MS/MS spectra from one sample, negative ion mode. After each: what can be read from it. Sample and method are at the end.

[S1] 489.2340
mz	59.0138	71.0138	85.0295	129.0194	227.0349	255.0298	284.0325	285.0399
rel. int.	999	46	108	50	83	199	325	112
Best ion formula, uncertain: C23H37O11-. Energy setting: 27.5.
Annotated peaks: 227.0349 C13H7O4-; 129.0194 C5H5O4-; 85.0295 C4H5O2-; 71.0138 C3H3O2-; 59.0138 C2H3O2-

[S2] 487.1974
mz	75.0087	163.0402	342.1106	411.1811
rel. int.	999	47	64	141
Best ion formula, uncertain: C26H31O9-. Energy setting: 27.5.
Annotated peaks: 411.1811 C24H27O6- (loss of C2H4O3); 163.0402 C9H7O3-; 75.0087 C2H3O3-

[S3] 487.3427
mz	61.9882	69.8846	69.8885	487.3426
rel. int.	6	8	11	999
Best ion formula, uncertain: C30H47O5-. Energy setting: 27.5.

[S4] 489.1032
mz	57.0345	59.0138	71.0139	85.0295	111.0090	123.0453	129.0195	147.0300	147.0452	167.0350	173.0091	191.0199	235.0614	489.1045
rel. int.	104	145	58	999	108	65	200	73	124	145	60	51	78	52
Formula candidates: C23H21O12-, score 0.72. If right, neutral C23H22O12, [M-H]-. Under C23H21O12-: assigned ions: 235.0614 C12H11O5-, 191.0199 C6H7O7-, 173.0091 C6H5O6-, 167.0350 C8H7O4-, 147.0452 C9H7O2-, 147.0300 C5H7O5-, 129.0195 C5H5O4-, 123.0453 C7H7O2-, 111.0090 C5H3O3-, 85.0295 C4H5O2-, 71.0139 C3H3O2-, 59.0138 C2H3O2-, 57.0345 C3H5O-. Energy setting: 27.5.

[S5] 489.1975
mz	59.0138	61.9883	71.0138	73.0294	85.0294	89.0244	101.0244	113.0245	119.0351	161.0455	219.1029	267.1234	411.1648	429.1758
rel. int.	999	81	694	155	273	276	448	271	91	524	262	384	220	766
C22H33O12-; most likely C20H30O10 as [M+CH3COO]-. No structure assigned. Class: Organooxygen compounds. Energy setting: 27.5.
Annotated peaks: 219.1029 C13H15O3-; 161.0455 C6H9O5-; 119.0351 C4H7O4-; 113.0245 C5H5O3-; 101.0244 C4H5O3-; 89.0244 C3H5O3-; 85.0294 C4H5O2-; 73.0294 C3H5O2-; 71.0138 C3H3O2-; 59.0138 C2H3O2-

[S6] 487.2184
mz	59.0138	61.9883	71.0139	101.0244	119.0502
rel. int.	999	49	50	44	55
Best ion formula, uncertain: C23H35O11-. Energy setting: 27.5.
Annotated peaks: 119.0502 C8H7O-; 101.0244 C4H5O3-; 71.0139 C3H3O2-; 59.0138 C2H3O2-

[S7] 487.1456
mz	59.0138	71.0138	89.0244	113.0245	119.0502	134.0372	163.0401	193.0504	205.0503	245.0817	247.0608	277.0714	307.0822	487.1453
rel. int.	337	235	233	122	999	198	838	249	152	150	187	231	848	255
Likely O=C(C=Cc1ccc(O)cc1)OCC1OC(OC2(CO)OC(CO)C(O)C2O)C(O)C(O)C1O or a close isomer (C21H28O13, [M-H]-). Energy setting: 27.5.
Annotated peaks: 487.1453 C21H27O13- (precursor); 307.0822 C15H15O7- (loss of C6H12O6); 247.0608 C13H11O5-; 245.0817 C14H13O4-; 205.0503 C11H9O4-; 193.0504 C10H9O4-; 163.0401 C9H7O3-; 134.0372 C8H6O2-•; 119.0502 C8H7O-; 113.0245 C5H5O3-; 89.0244 C3H5O3-; 71.0138 C3H3O2-; 59.0138 C2H3O2-

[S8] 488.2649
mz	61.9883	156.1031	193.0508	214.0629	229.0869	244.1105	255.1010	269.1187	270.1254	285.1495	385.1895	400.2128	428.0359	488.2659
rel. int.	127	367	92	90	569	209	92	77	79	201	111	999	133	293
Small ions: 156.1031 C8H14NO2-. Energy setting: 27.5.

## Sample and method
Source given for the study: Zanthoxylum armatum
MS platform: Q Exactive
Study: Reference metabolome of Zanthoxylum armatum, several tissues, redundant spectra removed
